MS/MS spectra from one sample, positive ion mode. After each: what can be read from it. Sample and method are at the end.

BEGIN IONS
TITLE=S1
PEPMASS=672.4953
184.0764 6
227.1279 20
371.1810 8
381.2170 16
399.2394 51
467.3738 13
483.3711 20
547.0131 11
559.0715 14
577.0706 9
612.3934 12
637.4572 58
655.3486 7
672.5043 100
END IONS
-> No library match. Tentative formulas, best first: C37H71NO7P+ (60% of fragment height). Mass differences fit H2O + NH3 to 637.4572. Elutes at 3.6 min.

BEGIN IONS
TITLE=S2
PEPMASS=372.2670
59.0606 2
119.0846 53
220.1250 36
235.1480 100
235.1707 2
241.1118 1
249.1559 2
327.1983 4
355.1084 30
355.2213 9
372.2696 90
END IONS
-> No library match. Tentative formulas, best first: C27H34N+ (64% of fragment height). Under C27H34N+: main product ions: 235.1480 C18H19+, 119.0846 C9H11+. Elutes at 3.7 min.

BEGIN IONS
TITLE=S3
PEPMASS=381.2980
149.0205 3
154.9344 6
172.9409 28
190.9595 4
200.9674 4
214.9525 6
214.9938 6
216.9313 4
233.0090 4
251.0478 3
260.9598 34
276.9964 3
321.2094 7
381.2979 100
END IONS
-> Best ion formula, uncertain: C21H42NaO4+. This ion alone may not settle the call. Elutes at 3.5 min.

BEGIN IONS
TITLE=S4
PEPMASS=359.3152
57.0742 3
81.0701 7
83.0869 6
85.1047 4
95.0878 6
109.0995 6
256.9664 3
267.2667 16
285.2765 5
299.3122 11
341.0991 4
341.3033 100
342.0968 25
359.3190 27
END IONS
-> C21H43O4+; most likely C21H42O4 as [M+H]+. No structure assigned. This scan alone may not settle the call. (p = 0.75). Elutes at 3.7 min.
Fragment ions: 81.0701 = C6H9+; 267.2667 = C18H35O+ (C3H8O3 lost); 341.3033 = C21H41O3+ (H2O lost); 359.3190 = C21H43O4+ precursor

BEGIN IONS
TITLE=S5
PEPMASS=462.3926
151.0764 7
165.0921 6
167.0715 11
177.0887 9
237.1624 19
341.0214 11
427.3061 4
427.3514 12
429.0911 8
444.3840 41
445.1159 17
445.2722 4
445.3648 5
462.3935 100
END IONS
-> Best ion formula, uncertain: C29H52NO3+. This scan alone may not settle the call. (p = 0.82). Elutes at 3.6 min.
Fragment ions: 151.0764 = C9H11O2+; 165.0921 = C10H13O2+; 167.0715 = C9H11O3+; 237.1624 = C18H21+; 444.3840 = C29H50NO2+ (H2O lost); 462.3935 = C29H52NO3+ precursor

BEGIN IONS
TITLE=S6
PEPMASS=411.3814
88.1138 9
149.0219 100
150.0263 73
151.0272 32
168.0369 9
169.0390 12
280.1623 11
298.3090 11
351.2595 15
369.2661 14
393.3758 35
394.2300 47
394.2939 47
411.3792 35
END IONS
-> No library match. Formula: undetermined. Elutes at 3.7 min.

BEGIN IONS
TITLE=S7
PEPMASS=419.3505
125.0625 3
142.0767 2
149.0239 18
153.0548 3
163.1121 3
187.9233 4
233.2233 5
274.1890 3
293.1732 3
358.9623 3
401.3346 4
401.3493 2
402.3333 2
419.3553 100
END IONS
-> Best ion formula, uncertain: C27H47O3+. Elutes at 3.5 min.

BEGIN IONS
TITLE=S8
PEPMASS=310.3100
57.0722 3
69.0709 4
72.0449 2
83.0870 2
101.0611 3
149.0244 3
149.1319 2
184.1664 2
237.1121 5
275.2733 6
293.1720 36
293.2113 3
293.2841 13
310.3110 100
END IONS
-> Best ion formula, uncertain: C20H40NO+. This scan alone may not settle the call. Elutes at 3.7 min.

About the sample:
Sample origin: Homo sapiens
Sample metadata: time: visit 4; clinical group: metabolic syndrome; material: plasma
Dataset: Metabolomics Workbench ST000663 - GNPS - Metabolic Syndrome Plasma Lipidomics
